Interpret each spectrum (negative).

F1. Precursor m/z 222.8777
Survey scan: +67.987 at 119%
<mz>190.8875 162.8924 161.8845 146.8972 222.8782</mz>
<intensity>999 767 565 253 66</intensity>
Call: Reads as inorganic or metal-containing ion. Estimated probability 0.80. tR 2096 s. Energy setting: 21.5.

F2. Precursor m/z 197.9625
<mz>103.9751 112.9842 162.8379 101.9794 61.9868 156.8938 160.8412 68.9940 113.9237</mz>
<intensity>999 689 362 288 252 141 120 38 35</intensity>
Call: Reads as inorganic or metal-containing ion. Estimated probability 0.80. tR 2096 s. Energy setting: 21.5.

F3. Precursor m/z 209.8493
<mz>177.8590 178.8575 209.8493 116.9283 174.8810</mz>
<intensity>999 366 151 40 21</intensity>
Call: Reads as inorganic or metal-containing ion. Estimated probability 0.80. tR 2097 s. Energy setting: 21.5.

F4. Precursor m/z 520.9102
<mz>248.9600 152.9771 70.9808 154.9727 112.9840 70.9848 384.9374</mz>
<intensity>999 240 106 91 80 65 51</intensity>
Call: Reads as inorganic or metal-containing ion. Estimated probability 0.80. tR 2097 s. Energy setting: 21.5.

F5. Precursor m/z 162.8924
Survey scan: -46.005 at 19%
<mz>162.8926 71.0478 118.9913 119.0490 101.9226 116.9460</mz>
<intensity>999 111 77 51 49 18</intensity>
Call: Reads as inorganic or metal-containing ion. This scan alone may not settle the call. Estimated probability 0.78. tR 2097 s. Energy setting: 21.5.

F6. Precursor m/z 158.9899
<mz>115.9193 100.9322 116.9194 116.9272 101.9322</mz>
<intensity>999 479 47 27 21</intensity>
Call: Reads as inorganic or metal-containing ion. Estimated probability 0.80. The spectrum may be mixed. tR 2097 s. Energy setting: 21.5.

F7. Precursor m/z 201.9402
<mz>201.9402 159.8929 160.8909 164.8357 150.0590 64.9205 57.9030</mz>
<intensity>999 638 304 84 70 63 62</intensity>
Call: Reads as inorganic or metal-containing ion. Estimated probability 0.80. tR 2097 s. Energy setting: 21.5.

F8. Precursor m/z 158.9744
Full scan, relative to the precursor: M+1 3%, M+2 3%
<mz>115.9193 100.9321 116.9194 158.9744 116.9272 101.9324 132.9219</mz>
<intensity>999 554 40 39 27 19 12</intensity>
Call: Reads as inorganic or metal-containing ion. Estimated probability 0.80. tR 2098 s. Energy setting: 21.5.

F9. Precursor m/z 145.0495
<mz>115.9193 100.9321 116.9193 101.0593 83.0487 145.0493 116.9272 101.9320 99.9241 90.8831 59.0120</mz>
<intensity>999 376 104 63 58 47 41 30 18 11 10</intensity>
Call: Reads as inorganic or metal-containing ion. Estimated probability 0.80. The spectrum may be mixed. tR 2098 s. Energy setting: 21.5.

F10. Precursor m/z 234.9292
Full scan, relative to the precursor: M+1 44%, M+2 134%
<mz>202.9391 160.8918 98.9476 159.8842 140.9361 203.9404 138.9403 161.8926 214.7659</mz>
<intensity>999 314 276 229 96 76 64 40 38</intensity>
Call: Reads as inorganic or metal-containing ion. Estimated probability 0.80. tR 2098 s. Energy setting: 21.5.

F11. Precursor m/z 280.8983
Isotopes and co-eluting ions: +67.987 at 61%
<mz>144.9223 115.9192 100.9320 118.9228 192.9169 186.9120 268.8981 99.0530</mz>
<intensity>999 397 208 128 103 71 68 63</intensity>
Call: Reads as inorganic or metal-containing ion. Estimated probability 0.80. tR 2098 s. Energy setting: 21.5.

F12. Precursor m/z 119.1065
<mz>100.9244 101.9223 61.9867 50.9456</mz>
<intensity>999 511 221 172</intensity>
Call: Reads as inorganic or metal-containing ion. This scan alone may not settle the call. Estimated probability 0.76. The spectrum may be mixed. tR 2098 s. Energy setting: 21.5.

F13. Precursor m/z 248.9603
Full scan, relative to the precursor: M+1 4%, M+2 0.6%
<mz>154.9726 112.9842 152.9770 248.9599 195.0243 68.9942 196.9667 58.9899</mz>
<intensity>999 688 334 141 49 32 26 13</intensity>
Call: Reads as inorganic or metal-containing ion. Estimated probability 0.80. tR 2099 s. Energy setting: 21.5.

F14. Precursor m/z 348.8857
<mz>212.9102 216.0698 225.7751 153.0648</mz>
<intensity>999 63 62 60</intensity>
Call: Reads as inorganic or metal-containing ion. Estimated probability 0.65. tR 2099 s. Energy setting: 21.5.

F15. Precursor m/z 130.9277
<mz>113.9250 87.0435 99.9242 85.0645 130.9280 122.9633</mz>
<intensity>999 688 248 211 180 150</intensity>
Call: Reads as inorganic or metal-containing ion. Estimated probability 0.80. The spectrum may be mixed. tR 2099 s. Energy setting: 21.5.

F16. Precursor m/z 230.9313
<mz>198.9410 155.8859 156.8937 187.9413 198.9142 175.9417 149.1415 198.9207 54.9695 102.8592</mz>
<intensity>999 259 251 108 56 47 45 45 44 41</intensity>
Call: Reads as inorganic or metal-containing ion. Estimated probability 0.80. tR 2100 s. Energy setting: 21.5.

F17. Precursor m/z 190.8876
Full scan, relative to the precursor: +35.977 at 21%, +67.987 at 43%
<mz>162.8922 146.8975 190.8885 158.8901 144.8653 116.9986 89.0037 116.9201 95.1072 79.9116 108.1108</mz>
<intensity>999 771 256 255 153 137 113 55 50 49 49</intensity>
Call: Reads as inorganic or metal-containing ion. Estimated probability 0.80. tR 2100 s. Energy setting: 21.5.

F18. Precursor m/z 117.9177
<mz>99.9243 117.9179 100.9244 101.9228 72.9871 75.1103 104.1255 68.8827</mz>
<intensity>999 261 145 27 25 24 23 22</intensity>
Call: Reads as inorganic or metal-containing ion. This scan alone may not settle the call. Estimated probability 0.78. The spectrum may be mixed. tR 2100 s. Energy setting: 21.5.

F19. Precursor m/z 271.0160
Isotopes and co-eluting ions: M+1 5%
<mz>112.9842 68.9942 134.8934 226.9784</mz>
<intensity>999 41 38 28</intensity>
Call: Reads as inorganic or metal-containing ion. Estimated probability 0.80. tR 2100 s. Energy setting: 21.5.

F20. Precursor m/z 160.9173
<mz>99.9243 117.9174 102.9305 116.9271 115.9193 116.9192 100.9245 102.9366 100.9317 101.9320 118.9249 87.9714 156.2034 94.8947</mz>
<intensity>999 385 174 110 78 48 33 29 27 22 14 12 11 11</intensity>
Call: Reads as inorganic or metal-containing ion. Estimated probability 0.80. The spectrum may be mixed. tR 2101 s. Energy setting: 21.5.

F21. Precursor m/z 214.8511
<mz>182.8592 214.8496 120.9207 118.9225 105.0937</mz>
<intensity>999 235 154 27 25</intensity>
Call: Reads as inorganic or metal-containing ion. This scan alone may not settle the call. Estimated probability 0.78. The spectrum may be mixed. tR 2101 s. Energy setting: 21.5.

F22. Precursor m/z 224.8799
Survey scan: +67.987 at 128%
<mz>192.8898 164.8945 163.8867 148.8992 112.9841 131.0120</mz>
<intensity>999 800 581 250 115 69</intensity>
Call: Reads as inorganic or metal-containing ion. Estimated probability 0.80. tR 2101 s. Energy setting: 21.5.

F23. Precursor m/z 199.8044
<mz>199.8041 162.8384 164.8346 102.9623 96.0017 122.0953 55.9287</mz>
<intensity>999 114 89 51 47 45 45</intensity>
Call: Reads as inorganic or metal-containing ion. Estimated probability 0.80. tR 2101 s. Energy setting: 21.5.

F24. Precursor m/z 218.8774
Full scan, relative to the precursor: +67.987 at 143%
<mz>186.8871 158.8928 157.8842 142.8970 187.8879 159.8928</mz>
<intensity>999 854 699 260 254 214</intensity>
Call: Reads as inorganic or metal-containing ion. Estimated probability 0.80. tR 2101 s. Energy setting: 21.5.

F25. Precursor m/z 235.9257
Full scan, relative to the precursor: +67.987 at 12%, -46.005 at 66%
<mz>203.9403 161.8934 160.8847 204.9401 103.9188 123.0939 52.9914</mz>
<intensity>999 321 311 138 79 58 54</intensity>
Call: Reads as inorganic or metal-containing ion. Estimated probability 0.80. tR 2102 s. Energy setting: 21.5.

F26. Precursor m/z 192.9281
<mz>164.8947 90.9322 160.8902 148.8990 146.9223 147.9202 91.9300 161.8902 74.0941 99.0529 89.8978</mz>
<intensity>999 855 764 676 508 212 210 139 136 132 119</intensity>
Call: Reads as inorganic or metal-containing ion. Estimated probability 0.80. The spectrum may be mixed. tR 2102 s. Energy setting: 21.5.

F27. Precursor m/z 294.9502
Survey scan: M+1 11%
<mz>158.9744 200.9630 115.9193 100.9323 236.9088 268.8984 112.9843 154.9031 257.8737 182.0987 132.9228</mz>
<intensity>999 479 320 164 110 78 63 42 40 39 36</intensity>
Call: Reads as inorganic or metal-containing ion. Estimated probability 0.80. tR 2102 s. Energy setting: 21.5.

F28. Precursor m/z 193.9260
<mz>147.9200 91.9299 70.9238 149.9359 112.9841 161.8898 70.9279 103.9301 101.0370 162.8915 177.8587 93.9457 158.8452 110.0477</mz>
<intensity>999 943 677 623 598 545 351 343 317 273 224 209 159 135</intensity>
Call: Reads as inorganic or metal-containing ion. Estimated probability 0.80. The spectrum may be mixed. tR 2103 s. Energy setting: 21.5.

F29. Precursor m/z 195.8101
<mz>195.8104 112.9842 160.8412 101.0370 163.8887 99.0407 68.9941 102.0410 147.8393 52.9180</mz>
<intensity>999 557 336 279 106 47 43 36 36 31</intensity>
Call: Reads as inorganic or metal-containing ion. Estimated probability 0.80. tR 2103 s. Energy setting: 21.5.

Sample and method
Species: Solanum lycopersicum
Instrument: Thermo Q Exactive Plus Orbitrap
Study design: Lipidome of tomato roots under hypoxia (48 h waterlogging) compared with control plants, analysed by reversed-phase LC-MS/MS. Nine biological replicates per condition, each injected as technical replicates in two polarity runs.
This injection: method: C30 reversed phase, negative mode; extract: isopropanol/chloroform/methanol lipid extraction; treatment: hypoxia (48 h waterlogging); material: roots; strain: Moneymaker
Dataset: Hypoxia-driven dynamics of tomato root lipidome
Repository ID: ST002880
